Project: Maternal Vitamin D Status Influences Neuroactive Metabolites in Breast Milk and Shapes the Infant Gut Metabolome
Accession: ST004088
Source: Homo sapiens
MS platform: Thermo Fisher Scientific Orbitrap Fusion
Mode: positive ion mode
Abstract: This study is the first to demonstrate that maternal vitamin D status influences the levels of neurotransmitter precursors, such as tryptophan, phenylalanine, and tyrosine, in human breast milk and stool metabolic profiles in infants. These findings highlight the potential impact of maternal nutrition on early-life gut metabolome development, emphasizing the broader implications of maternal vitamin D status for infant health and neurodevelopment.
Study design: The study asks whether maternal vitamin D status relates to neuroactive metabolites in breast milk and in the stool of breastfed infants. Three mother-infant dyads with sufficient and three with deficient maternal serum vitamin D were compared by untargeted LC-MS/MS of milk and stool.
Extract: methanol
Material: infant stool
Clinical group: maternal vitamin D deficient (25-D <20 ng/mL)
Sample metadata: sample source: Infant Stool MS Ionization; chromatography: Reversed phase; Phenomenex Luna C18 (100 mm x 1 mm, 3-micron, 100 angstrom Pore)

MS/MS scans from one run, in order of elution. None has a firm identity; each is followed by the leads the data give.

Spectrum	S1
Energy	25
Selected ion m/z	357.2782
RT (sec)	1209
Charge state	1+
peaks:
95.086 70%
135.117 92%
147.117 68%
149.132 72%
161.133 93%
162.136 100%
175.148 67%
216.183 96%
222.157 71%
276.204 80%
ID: Ion formula C24H37O2+; adduct and structure open. Some main peaks are unassigned, so the spectrum may be mixed.

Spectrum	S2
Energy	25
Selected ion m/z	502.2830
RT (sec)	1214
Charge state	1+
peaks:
202.078 15%
213.127 8% "C15H17O+"
281.227 29%
323.237 59% "C23H31O+"
324.240 12%
448.252 100% "C25H38NO4S+ (loss of 3 H2O)"
449.255 31%
466.263 33% "C25H40NO5S+ (loss of 2 H2O)"
467.265 10%
484.272 26% "C25H42NO6S+ (loss of H2O)"
ID: Tentatively CC(CC(=O)NCCS(=O)(=O)O)C1CCC2C3C(O)CC4CC(O)CCC4(C)C3CC(O)C12C or a related isomer (C25H43NO7S, [M+H]+). Confidence 0.59.
Candidates for C25H43NO7S [M+H]+, with the chance of each: CC(CC(=O)NCCS(=O)(=O)O)C1CCC2C3C(O)CC4CC(O)CCC4(C)C3CC(O)C12C 18% | none of these 82%

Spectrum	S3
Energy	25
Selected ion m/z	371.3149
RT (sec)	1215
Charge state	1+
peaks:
71.086 14% "C5H11+"
101.060 41% "C5H9O2+"
102.063 14%
111.044 58% "C6H7O2+"
112.047 28%
129.055 100% "C6H9O3+"
130.058 41%
147.065 81% "C6H11O4+"
148.068 34%
355.263 23%
ID: Tentatively Di(2-ethylhexyl) adipate, CCCCC(CC)COC(=O)CCCCC(=O)OCC(CC)CCCC (C22H42O4, [M+H]+). Confidence 0.69.
Candidates for C22H42O4 [M+H]+, with the chance of each: Di(2-ethylhexyl) adipate, CCCCC(CC)COC(=O)CCCCC(=O)OCC(CC)CCCC 69% | none of these 31%

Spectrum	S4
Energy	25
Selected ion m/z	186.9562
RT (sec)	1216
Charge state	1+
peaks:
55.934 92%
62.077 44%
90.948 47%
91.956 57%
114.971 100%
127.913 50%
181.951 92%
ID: Reads as inorganic or metal-containing ion. Confidence 0.65.

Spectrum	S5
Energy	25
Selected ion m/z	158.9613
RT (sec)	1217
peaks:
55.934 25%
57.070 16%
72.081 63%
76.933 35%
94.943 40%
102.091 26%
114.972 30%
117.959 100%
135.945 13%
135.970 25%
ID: Reads as inorganic or metal-containing ion. Confidence 0.80.

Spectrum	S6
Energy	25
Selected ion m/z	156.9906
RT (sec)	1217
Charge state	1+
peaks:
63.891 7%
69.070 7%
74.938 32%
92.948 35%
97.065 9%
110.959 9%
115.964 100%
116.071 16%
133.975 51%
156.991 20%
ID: Reads as inorganic or metal-containing ion. Confidence 0.80.

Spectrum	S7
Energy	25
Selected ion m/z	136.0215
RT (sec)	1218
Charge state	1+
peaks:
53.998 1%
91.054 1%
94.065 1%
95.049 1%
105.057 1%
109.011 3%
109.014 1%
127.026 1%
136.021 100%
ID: Ion formula C7H6NS+; adduct and structure open.

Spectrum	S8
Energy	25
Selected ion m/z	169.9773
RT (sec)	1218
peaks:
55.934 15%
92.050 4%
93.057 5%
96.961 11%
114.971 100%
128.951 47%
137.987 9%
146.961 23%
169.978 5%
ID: Reads as inorganic or metal-containing ion. Confidence 0.80.
